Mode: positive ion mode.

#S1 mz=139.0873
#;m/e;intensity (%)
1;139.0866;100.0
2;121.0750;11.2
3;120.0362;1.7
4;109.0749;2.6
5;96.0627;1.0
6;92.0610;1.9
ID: Likely formula C7H10N2O ([M+H]+, ion C7H11N2O+). Confidence 0.89. Eluted at 1.7 min.
Possible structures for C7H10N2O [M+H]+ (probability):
- CCc1cncc(CO)n1 (in silico): 9%
- 1-hydroxy-3,4-dimethylpyridin-2-imine, Cc1ccn(O)c(=N)c1C: 3%
- 3-(2-methyl-1H-imidazol-5-yl)prop-2-en-1-ol, Cc1ncc(C=CCO)[nH]1: 3%
- none of these: 85%

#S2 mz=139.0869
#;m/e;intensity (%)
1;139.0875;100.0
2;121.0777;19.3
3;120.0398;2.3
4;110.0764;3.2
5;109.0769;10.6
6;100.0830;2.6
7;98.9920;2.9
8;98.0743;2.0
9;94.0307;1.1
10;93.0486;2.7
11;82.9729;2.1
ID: Precursor loses H2O to 121.0777, CH2O to 109.0769. Likely formula C7H10N2O ([M+H]+, ion C7H11N2O+). A better scan would help confirm this. Confidence 0.87. Eluted at 3.2 min.
Possible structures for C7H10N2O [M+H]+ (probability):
- 2-(3-methylpyrazin-2-yl)ethanol, Cc1nccnc1CCO: 27%
- 2-(6-methylpyrazin-2-yl)ethanol, Cc1cncc(CCO)n1: 19%
- 2-(5-methylpyrazin-2-yl)ethanol, Cc1cnc(CCO)cn1: 4%
- 3-(2-methyl-1H-imidazol-5-yl)prop-2-en-1-ol, Cc1ncc(C=CCO)[nH]1: 3%
- none of these: 47%

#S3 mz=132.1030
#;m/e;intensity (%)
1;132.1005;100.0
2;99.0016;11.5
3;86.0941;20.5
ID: The ion is C6H14NO2+. A better scan would help confirm this. Eluted at 3.6 min.

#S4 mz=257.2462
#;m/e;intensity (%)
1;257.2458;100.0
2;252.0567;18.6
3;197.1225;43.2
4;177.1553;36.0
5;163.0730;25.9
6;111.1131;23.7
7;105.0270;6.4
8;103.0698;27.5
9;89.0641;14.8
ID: Best ion formula, uncertain: C16H33O2+. A better scan would help confirm this. Some main peaks are unassigned, so the spectrum may be mixed. Eluted at 2.4 min.

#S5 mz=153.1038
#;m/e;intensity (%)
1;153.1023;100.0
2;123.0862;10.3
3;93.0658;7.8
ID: Best ion formula, uncertain: C8H13N2O+. A better scan would help confirm this. Eluted at 1.4 min.

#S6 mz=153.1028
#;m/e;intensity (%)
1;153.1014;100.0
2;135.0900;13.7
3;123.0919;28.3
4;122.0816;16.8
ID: Precursor loses CH2O to 123.0919. Likely formula C8H12N2O ([M+H]+, ion C8H13N2O+). A better scan would help confirm this. Confidence 0.81. Eluted at 2.6 min.

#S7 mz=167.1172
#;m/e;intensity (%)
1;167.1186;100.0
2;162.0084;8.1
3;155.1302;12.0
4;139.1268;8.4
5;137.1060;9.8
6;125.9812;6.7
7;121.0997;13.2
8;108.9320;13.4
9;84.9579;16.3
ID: Precursor loses CH2O to 137.1060. Best ion formula, uncertain: C9H15N2O+. A better scan would help confirm this. Eluted at 1.1 min.

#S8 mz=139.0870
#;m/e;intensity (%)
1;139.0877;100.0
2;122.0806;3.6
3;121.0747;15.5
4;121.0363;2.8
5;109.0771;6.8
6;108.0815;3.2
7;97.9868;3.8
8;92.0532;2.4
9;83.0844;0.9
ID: Precursor loses CH2O to 109.0771. Likely formula C7H10N2O ([M+H]+, ion C7H11N2O+). Confidence 0.89. Eluted at 1.2 min.

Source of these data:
Mass spectrometer: maXis
Study design: Staphylococcus strains isolated from healthy human skin were cultured and their extracts analysed by LC-MS/MS. The data were used to find non-ribosomal peptides (e.g. lugdunin) by matching spectra to genomes. Some extracts were cleaned with a phospholipid removal kit and others were not.
Run details: run type: blank
Dataset: Staphylococcus healthy skin isolates
